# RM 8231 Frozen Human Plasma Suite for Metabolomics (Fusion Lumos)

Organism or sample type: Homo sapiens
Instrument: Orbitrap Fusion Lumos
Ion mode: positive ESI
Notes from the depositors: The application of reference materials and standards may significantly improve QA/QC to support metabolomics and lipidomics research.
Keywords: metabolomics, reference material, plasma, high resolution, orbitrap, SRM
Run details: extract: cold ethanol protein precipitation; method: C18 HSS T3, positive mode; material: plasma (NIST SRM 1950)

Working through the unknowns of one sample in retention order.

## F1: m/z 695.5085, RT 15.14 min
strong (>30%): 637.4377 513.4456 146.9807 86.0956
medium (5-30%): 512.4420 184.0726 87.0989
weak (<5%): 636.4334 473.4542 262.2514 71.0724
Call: The ion is C37H73N2NaO6P+.

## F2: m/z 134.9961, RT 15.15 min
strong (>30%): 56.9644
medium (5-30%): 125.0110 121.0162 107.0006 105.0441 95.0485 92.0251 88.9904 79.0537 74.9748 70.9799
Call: Probably not a sample metabolite as such: calcium adduct ion, CaC2H7O4+.

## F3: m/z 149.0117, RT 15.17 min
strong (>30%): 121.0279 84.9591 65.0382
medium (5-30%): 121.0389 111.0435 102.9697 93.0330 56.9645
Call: Probably not a sample metabolite as such: calcium adduct ion, CaC3H9O4+. This scan alone may not settle the call.

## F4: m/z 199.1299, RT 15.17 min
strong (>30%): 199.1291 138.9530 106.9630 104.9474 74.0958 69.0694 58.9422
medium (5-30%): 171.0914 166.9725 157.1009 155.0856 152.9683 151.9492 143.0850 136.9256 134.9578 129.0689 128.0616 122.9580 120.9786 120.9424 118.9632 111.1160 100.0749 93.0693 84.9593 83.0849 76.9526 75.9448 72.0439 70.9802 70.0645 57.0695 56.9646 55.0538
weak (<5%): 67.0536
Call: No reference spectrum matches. Formula: undetermined. Low-mass fragments fit 74.0958 C4H12N+, 57.0695 C4H9+.

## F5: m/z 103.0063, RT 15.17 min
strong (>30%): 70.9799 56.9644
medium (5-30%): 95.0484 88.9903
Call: Probably not a sample metabolite as such: calcium adduct ion, CaC2H7O2+.

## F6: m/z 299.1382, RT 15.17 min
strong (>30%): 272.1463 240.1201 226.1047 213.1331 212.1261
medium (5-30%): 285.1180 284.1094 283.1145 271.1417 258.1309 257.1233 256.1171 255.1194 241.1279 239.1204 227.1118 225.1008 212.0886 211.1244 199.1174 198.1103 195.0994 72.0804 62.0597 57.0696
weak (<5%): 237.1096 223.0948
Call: Tentative composition C17H19N2O3+. This scan alone may not settle the call. Some main peaks are unassigned, so the spectrum may be mixed.

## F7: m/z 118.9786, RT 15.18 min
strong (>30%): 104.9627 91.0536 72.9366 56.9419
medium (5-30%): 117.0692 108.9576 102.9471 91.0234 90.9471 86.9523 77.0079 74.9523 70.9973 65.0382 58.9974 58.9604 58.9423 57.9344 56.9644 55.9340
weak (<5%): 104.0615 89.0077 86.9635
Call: Probably not a sample metabolite as such: iron adduct ion, FeC2H7O2+.

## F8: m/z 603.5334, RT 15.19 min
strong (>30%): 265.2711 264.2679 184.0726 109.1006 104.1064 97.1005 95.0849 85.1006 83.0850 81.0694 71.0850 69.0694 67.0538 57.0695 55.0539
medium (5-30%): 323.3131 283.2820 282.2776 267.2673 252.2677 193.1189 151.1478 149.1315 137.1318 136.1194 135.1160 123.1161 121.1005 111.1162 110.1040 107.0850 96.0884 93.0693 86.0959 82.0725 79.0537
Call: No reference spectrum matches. Formula: undetermined. Low-mass fragments fit 151.1478 C11H19+, 149.1315 C11H17+, 137.1318 C10H17+, 135.1160 C10H15+, 123.1161 C9H15+, 121.1005 C9H13+, 111.1162 C8H15+, 109.1006 C8H13+, 107.0850 C8H11+, 104.1064 C5H14NO+, 97.1005 C7H13+, 95.0849 C7H11+, 93.0693 C7H9+, 86.0959 C5H12N+, 85.1006 C6H13+, 83.0850 C6H11+, 81.0694 C6H9+, 79.0537 C6H7+, 71.0850 C5H11+, 69.0694 C5H9+, 67.0538 C5H7+, 57.0695 C4H9+, 55.0539 C4H7+.
